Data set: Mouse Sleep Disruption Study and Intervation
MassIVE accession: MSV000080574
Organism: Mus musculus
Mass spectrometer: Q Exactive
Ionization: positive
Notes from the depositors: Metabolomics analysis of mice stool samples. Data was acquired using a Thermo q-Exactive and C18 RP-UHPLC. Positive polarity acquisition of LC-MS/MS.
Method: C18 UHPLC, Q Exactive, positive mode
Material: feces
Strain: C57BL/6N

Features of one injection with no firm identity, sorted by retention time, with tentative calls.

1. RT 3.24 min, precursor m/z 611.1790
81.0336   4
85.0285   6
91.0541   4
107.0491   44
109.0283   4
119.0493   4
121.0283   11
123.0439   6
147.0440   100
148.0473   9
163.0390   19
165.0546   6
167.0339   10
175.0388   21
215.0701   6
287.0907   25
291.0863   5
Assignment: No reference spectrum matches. Candidate ion formulas, none certain: C24H35O18+ 0.25. Small ions: 85.0285 C4H5O2+.

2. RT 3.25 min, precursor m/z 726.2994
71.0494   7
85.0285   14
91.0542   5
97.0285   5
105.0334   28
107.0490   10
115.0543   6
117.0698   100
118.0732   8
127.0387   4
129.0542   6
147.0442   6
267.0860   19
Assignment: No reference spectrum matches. Formula: undetermined. Small ions: 117.0698 C9H9+, 115.0543 C9H7+, 85.0285 C4H5O2+, 71.0494 C4H7O+.

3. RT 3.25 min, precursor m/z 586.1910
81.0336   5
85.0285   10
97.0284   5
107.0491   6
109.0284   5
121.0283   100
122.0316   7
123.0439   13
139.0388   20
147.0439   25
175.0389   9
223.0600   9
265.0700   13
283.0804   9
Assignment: Ion C29H32NO12+, likely [M+NH4]+ of C29H28O12; structure open.
Peaks:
  81.0336 = C5H5O+
  85.0285 = C4H5O2+
  97.0284 = C5H5O2+
  107.0491 = C7H7O+
  109.0284 = C6H5O2+
  121.0283 = C7H5O2+
  123.0439 = C7H7O2+
  139.0388 = C7H7O3+
  147.0439 = C9H7O2+
  175.0389 = C10H7O3+
  223.0600 = C11H11O5+
  265.0700 = C13H13O6+
  283.0804 = C13H15O7+

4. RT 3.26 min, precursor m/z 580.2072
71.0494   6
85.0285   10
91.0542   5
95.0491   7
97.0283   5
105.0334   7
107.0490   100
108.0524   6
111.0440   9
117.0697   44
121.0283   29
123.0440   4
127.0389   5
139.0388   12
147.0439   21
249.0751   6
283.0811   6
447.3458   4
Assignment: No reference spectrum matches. Candidate ion formulas, none certain: C20H38NO18+ 0.59. Assuming C20H38NO18+: assigned ions: 283.0811 C13H15O7+, 249.0751 C13H13O5+, 147.0439 C9H7O2+, 139.0388 C7H7O3+, 127.0389 C6H7O3+, 123.0440 C7H7O2+, 121.0283 C7H5O2+, 117.0697 C9H9+, 111.0440 C6H7O2+, 107.0490 C7H7O+, 105.0334 C7H5O+, 97.0283 C5H5O2+, 95.0491 C6H7O+, 91.0542 C7H7+, 85.0285 C4H5O2+, 71.0494 C4H7O+.

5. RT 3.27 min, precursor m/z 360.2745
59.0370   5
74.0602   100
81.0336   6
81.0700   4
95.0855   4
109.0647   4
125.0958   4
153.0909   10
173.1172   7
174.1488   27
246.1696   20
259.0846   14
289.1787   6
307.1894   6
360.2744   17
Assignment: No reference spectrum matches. Candidate ion formulas, none certain: C19H38NO5+ 0.48. Small ions: 81.0336 C5H5O+, 74.0602 C3H8NO+.

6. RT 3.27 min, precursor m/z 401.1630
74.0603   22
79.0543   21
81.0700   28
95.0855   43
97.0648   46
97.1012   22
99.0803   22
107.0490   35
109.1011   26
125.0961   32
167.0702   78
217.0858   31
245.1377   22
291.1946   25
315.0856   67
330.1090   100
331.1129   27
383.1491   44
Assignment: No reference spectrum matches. Formula: undetermined. Small ions: 109.1011 C8H13+, 97.1012 C7H13+, 95.0855 C7H11+, 81.0700 C6H9+, 79.0543 C6H7+, 74.0603 C3H8NO+.

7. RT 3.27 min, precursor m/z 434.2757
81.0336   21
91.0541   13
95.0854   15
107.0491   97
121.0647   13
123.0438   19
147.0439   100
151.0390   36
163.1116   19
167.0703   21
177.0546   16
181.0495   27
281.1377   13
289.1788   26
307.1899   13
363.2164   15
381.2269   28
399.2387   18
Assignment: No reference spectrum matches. Formula: undetermined. Mass differences fit H2O + NH3 to 399.2387. Small ions: 95.0854 C7H11+, 91.0541 C7H7+, 81.0336 C5H5O+.

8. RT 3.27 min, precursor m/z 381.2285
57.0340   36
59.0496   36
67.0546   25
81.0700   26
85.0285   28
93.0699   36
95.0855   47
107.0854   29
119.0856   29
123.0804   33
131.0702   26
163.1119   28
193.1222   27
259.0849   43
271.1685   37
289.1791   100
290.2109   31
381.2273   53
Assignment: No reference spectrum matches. Formula: undetermined. Small ions: 163.1119 C11H15O+, 119.0856 C9H11+, 107.0854 C8H11+, 95.0855 C7H11+, 93.0699 C7H9+, 85.0285 C4H5O2+, 81.0700 C6H9+, 67.0546 C5H7+, 59.0496 C3H7O+, 57.0340 C3H5O+.

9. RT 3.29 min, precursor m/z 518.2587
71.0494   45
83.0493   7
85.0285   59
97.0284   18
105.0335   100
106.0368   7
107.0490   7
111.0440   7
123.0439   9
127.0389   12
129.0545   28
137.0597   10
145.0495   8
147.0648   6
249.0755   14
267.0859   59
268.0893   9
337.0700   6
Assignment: Ion C24H40NO11+, likely [M+NH4]+ of C24H36O11; structure open.
Peaks:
  71.0494 = C4H7O+
  83.0493 = C5H7O+
  85.0285 = C4H5O2+
  97.0284 = C5H5O2+
  105.0335 = C7H5O+
  107.0490 = C7H7O+
  111.0440 = C6H7O2+
  123.0439 = C7H7O2+
  127.0389 = C6H7O3+
  129.0545 = C6H9O3+
  137.0597 = C8H9O2+
  145.0495 = C6H9O4+
  147.0648 = C6H11O4+
  249.0755 = C13H13O5+
  267.0859 = C13H15O6+

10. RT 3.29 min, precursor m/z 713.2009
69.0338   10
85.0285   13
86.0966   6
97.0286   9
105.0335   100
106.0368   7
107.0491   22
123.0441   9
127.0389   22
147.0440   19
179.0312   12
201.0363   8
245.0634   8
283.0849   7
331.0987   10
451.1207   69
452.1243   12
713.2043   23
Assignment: Ion C33H38NaO16+, likely [M+Na]+ of C33H38O16; structure open. Another ion of the same compound would help confirm this.
Peaks:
  69.0338 = C4H5O+
  85.0285 = C4H5O2+
  97.0286 = C5H5O2+
  105.0335 = C7H5O+
  107.0491 = C7H7O+
  123.0441 = C7H7O2+
  127.0389 = C6H7O3+
  147.0440 = C9H7O2+
  179.0312 = C7H8NaO4+
  201.0363 = C6H10NaO6+
  245.0634 = C8H14NaO7+
  331.0987 = C12H20NaO9+
  451.1207 = C19H24NaO11+
  713.2043 = C33H38NaO16+ (precursor)

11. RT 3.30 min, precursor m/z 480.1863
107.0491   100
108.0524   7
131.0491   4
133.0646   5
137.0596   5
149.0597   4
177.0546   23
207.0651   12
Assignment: Tentatively Populoside c, COc1cc(C=CC(=O)OCc2ccccc2OC2OC(CO)C(O)C(O)C2O)ccc1O or a related isomer (C23H26O10, [M+NH4]+).
Peaks:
  107.0491 = C7H7O+
  131.0491 = C9H7O+
  133.0646 = C9H9O+
  137.0596 = C8H9O2+
  149.0597 = C9H9O2+
  177.0546 = C10H9O3+
  207.0651 = C11H11O4+
Chance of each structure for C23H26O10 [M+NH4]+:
  Populoside c, COc1cc(C=CC(=O)OCc2ccccc2OC2OC(CO)C(O)C(O)C2O)ccc1O: 0.18
  none of these: 0.82

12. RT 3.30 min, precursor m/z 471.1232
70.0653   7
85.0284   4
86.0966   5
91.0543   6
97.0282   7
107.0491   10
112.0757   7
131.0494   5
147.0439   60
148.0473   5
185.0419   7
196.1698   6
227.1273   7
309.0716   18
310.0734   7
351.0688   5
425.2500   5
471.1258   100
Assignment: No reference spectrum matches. Formula: undetermined. Mass differences fit C6H10O5 to 309.0716. Small ions: 91.0543 C7H7+, 86.0966 C5H12N+, 85.0284 C4H5O2+, 70.0653 C4H8N+.

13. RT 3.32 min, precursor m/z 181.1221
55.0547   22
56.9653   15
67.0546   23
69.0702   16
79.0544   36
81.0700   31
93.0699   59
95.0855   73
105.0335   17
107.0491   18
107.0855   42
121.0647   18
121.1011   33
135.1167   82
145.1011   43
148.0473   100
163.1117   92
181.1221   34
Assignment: The ion is C11H17O2+.
Peaks:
  55.0547 = C4H7+ (loss of C7H10O2)
  67.0546 = C5H7+ (loss of C6H10O2)
  69.0702 = C5H9+ (loss of C6H8O2)
  79.0544 = C6H7+ (loss of C5H10O2)
  81.0700 = C6H9+ (loss of C5H8O2)
  93.0699 = C7H9+ (loss of C4H8O2)
  95.0855 = C7H11+ (loss of C4H6O2)
  107.0491 = C7H7O+ (loss of C4H10O)
  107.0855 = C8H11+ (loss of C3H6O2)
  121.0647 = C8H9O+ (loss of C3H8O)
  121.1011 = C9H13+ (loss of C2H4O2)
  135.1167 = C10H15+ (loss of CH2O2)
  145.1011 = C11H13+ (loss of 2 H2O)
  163.1117 = C11H15O+ (loss of H2O)
  181.1221 = C11H17O2+ (precursor)

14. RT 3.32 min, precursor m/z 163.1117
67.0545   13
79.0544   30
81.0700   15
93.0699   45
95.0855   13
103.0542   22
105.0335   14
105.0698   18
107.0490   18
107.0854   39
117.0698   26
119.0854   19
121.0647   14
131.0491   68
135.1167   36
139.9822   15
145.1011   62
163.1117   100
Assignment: The ion is C11H15O+.
Peaks:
  67.0545 = C5H7+ (loss of C6H8O)
  79.0544 = C6H7+ (loss of C5H8O)
  81.0700 = C6H9+ (loss of C5H6O)
  93.0699 = C7H9+ (loss of C4H6O)
  95.0855 = C7H11+ (loss of C4H4O)
  103.0542 = C8H7+ (loss of C3H8O)
  105.0335 = C7H5O+ (loss of C4H10)
  105.0698 = C8H9+ (loss of C3H6O)
  107.0490 = C7H7O+ (loss of C4H8)
  107.0854 = C8H11+ (loss of C3H4O)
  117.0698 = C9H9+ (loss of C2H6O)
  119.0854 = C9H11+ (loss of C2H4O)
  121.0647 = C8H9O+ (loss of C3H6)
  135.1167 = C10H15+ (loss of CO)
  145.1011 = C11H13+ (loss of H2O)
  163.1117 = C11H15O+ (precursor)

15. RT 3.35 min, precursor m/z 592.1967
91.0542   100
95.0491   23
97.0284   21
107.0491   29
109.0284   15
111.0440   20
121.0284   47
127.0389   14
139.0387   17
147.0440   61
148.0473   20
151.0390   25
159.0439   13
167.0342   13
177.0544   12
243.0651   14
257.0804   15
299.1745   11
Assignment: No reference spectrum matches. Formula: undetermined. Small ions: 91.0542 C7H7+.

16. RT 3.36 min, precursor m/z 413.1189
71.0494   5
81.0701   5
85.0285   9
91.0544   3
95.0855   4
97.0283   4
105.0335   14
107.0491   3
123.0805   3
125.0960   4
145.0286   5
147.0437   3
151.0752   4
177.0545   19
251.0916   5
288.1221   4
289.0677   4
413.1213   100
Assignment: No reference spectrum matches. Candidate ion formulas, none certain: C17H21N2O10+ 0.57. The first would be C17H20N2O10 as [M+H]+. Assuming C17H21N2O10+: fragments: 289.0677 C10H13N2O8+, 288.1221 C16H18NO4+, 251.0916 C13H15O5+, 177.0545 C10H9O3+, 151.0752 C9H11O2+, 147.0437 C9H7O2+, 145.0286 C9H5O2+, 125.0960 C8H13O+, 123.0805 C8H11O+, 107.0491 C7H7O+, 105.0335 C7H5O+, 97.0283 C5H5O2+, 95.0855 C7H11+, 91.0544 C7H7+, 85.0285 C4H5O2+, 81.0701 C6H9+, 71.0494 C4H7O+.

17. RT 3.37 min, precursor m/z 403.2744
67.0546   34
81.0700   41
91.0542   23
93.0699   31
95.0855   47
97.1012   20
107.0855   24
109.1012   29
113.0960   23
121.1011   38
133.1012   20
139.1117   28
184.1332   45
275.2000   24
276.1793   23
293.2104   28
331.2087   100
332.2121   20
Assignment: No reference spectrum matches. Candidate ion formulas, none certain: C19H39N4O3S+ 0.08. Small ions: 133.1012 C10H13+, 121.1011 C9H13+, 109.1012 C8H13+, 107.0855 C8H11+, 97.1012 C7H13+, 95.0855 C7H11+, 93.0699 C7H9+, 91.0542 C7H7+, 81.0700 C6H9+, 67.0546 C5H7+.

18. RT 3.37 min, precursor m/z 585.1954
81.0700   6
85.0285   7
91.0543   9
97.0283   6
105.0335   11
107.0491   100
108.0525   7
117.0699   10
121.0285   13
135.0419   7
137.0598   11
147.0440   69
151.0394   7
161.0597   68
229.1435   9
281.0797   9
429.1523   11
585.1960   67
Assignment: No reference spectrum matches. Formula: undetermined. Small ions: 117.0699 C9H9+, 91.0543 C7H7+, 85.0285 C4H5O2+, 81.0700 C6H9+.

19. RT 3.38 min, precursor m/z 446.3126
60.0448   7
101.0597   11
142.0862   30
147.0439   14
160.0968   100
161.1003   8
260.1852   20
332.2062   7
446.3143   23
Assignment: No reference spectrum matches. Candidate ion formulas, none certain: C23H44NO7+ 0.58. The first would be C23H43NO7 as [M+H]+. Assuming C23H44NO7+: peaks explained: 332.2062 C16H30NO6+, 260.1852 C13H26NO4+, 160.0968 C7H14NO3+, 147.0439 C9H7O2+, 142.0862 C7H12NO2+, 101.0597 C5H9O2+, 60.0448 C2H6NO+.

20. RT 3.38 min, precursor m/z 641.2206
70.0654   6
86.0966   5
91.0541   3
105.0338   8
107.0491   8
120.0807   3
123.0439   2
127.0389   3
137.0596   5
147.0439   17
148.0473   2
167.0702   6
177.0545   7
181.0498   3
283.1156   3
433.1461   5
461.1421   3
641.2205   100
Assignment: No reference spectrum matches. Formula: undetermined. Small ions: 120.0807 C8H10N+, 91.0541 C7H7+, 86.0966 C5H12N+, 70.0654 C4H8N+.

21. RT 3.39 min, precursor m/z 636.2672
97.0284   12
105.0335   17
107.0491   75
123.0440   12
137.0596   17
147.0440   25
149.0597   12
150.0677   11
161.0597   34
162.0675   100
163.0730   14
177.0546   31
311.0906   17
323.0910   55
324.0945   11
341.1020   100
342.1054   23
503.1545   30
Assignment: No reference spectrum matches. Candidate ion formulas, none certain: C31H42NO13+ 0.08.

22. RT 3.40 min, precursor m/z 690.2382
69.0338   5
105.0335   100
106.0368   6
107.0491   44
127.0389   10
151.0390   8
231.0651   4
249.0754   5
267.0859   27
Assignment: Tentatively O=C(OCC1OC(Oc2ccccc2C(=O)OCc2ccccc2OC2OC(CO)C(O)C(O)C2O)C(O)C(O)C1O)c1ccccc1 or a related isomer (C33H36O15, [M+NH4]+).
Peaks:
  69.0338 = C4H5O+
  105.0335 = C7H5O+
  107.0491 = C7H7O+
  127.0389 = C6H7O3+
  151.0390 = C8H7O3+
  231.0651 = C13H11O4+
  249.0754 = C13H13O5+
  267.0859 = C13H15O6+

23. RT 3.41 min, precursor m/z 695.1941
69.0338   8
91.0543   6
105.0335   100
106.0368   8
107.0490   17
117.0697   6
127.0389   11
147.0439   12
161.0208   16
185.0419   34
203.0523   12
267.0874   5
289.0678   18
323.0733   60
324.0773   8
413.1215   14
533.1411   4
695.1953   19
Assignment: Tentative composition C33H36NaO15+.
Peaks:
  69.0338 = C4H5O+
  91.0543 = C7H7+
  105.0335 = C7H5O+
  107.0490 = C7H7O+
  117.0697 = C9H9+
  127.0389 = C6H7O3+
  147.0439 = C9H7O2+
  161.0208 = C7H6NaO3+
  185.0419 = C6H10NaO5+
  203.0523 = C6H12NaO6+
  267.0874 = C13H15O6+
  289.0678 = C13H14NaO6+
  323.0733 = C13H16NaO8+
  533.1411 = C27H26NaO10+ (loss of C6H10O5)
  695.1953 = C33H36NaO15+ (precursor)

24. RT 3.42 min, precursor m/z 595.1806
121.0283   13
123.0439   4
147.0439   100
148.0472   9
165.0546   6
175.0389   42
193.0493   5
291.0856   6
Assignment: Tentative composition C31H31O12+.
Peaks:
  121.0283 = C7H5O2+
  123.0439 = C7H7O2+
  147.0439 = C9H7O2+
  165.0546 = C9H9O3+
  175.0389 = C10H7O3+
  193.0493 = C10H9O4+
  291.0856 = C15H15O6+

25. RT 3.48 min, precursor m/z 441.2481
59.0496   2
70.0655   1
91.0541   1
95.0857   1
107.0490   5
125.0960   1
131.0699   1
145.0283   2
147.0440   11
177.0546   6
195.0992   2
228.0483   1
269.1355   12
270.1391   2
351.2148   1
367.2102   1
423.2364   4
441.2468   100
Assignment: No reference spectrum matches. Formula: undetermined. Mass differences fit H2O to 423.2364. Small ions: 95.0857 C7H11+, 91.0541 C7H7+, 70.0655 C4H8N+, 59.0496 C3H7O+.
